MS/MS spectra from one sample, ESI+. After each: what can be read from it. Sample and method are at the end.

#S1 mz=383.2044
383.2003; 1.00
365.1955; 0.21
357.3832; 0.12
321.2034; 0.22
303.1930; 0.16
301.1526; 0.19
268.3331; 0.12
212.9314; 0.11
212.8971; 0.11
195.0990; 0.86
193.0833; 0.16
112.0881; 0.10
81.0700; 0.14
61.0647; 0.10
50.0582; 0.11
Low-mass fragments fit 81.0700 C6H9+, 61.0647 C3H9O+. Formula candidates: C18H32NaO7+ 0.38; C19H28N4NaO3+ 0.10. Retention 4.1 min.

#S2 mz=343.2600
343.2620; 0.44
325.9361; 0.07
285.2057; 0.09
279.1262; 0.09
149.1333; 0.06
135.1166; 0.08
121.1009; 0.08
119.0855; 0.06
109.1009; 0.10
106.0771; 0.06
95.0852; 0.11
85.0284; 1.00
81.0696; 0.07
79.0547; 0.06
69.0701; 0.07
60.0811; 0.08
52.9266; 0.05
Ion formula probably C21H36NaO2+. This ion alone may not settle the call. Estimated probability 0.54. Retention 5.4 min.
Assigned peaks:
- 343.2620 = C21H36NaO2+ (precursor)
- 149.1333 = C11H17+
- 135.1166 = C10H15+
- 121.1009 = C9H13+
- 119.0855 = C9H11+
- 109.1009 = C8H13+
- 95.0852 = C7H11+
- 85.0284 = C4H5O2+
- 81.0696 = C6H9+
- 79.0547 = C6H7+
- 69.0701 = C5H9+

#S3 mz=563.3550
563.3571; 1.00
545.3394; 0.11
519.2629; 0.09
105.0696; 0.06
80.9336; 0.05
Ion formula probably C30H52NaO8+. Retention 4.7 min.

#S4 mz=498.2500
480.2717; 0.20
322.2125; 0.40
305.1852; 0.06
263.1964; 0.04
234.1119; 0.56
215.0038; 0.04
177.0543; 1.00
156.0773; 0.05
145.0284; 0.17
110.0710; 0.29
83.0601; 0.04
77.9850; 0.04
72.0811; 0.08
Low-mass fragments fit 110.0710 C5H8N3+, 72.0811 C4H10N+. Retention 3.1 min.

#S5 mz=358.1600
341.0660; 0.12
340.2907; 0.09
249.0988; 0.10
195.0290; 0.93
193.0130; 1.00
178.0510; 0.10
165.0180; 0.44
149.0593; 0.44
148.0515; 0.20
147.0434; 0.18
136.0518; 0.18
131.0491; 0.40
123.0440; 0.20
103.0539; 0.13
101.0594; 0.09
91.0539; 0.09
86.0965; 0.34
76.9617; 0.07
Formula candidates: C15H24N3O7+ 0.60. Top candidate: [M+H]+ of C15H23N3O7. Assuming C15H24N3O7+: main product ions: 195.0290 C9H7O5+, 193.0130 C9H5O5+, 165.0180 C8H5O4+, 149.0593 C9H9O2+, 147.0434 C9H7O2+, 131.0491 C9H7O+, 123.0440 C7H7O2+, 103.0539 C8H7+, 101.0594 C5H9O2+, 91.0539 C7H7+, 86.0965 C5H12N+. Retention 3.2 min.

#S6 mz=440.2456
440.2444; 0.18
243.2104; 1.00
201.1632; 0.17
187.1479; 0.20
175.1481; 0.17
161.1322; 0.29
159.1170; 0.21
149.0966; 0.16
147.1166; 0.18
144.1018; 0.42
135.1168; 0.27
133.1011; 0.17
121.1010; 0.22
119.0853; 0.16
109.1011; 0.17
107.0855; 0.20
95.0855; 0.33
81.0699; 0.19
Ion formula probably C23H38NO5S+. Estimated probability 0.72. Retention 4.9 min.
Assigned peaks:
- 440.2444 = C23H38NO5S+ (precursor)
- 243.2104 = C18H27+
- 201.1632 = C15H21+
- 187.1479 = C14H19+
- 175.1481 = C13H19+
- 161.1322 = C12H17+
- 159.1170 = C12H15+
- 149.0966 = C10H13O+
- 147.1166 = C11H15+
- 144.1018 = C7H14NO2+
- 135.1168 = C10H15+
- 133.1011 = C10H13+
- 121.1010 = C9H13+
- 119.0853 = C9H11+
- 109.1011 = C8H13+
- 107.0855 = C8H11+
- 95.0855 = C7H11+
- 81.0699 = C6H9+

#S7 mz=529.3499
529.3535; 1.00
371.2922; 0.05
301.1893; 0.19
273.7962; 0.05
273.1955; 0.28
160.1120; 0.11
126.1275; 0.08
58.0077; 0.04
Low-mass fragments fit 160.1120 C11H14N+, 126.1275 C8H16N+. Retention 5.1 min.

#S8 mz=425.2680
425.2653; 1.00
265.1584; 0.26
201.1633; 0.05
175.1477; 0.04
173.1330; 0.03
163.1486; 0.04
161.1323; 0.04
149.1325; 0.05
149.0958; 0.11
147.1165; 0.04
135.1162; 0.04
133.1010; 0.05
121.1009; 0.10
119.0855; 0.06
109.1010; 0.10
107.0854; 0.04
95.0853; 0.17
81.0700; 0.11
Formula candidates: C27H37O4+ 0.89. Assuming C27H37O4+: main product ions: 265.1584 C19H21O+, 201.1633 C15H21+, 175.1477 C13H19+, 173.1330 C13H17+, 163.1486 C12H19+, 161.1323 C12H17+, 149.1325 C11H17+, 149.0958 C10H13O+, 147.1165 C11H15+, 135.1162 C10H15+, 133.1010 C10H13+, 121.1009 C9H13+, 119.0855 C9H11+, 109.1010 C8H13+, 107.0854 C8H11+, 95.0853 C7H11+, 81.0700 C6H9+. Retention 6.0 min.

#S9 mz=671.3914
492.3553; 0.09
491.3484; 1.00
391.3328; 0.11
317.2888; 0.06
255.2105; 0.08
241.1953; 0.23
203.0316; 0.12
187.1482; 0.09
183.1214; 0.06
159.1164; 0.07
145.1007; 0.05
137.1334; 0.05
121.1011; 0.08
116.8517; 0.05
Low-mass fragments fit 159.1164 C12H15+, 145.1007 C11H13+, 121.1011 C9H13+. Formula candidates: C40H56NaO7+ 0.19. Retention 7.9 min.

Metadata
Organism: Mus musculus
Instrument: Q Exactive
Method: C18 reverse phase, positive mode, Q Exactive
Material: stool
Strain: C57BL/6N
Sleep: sleep deprivation
Treatment: MV
Time: surgery
Extract: methanol-water (1:1)
Latitude and longitude as deposited: 42.06 N, 87.67 W
Study: ONR Primary - Stool
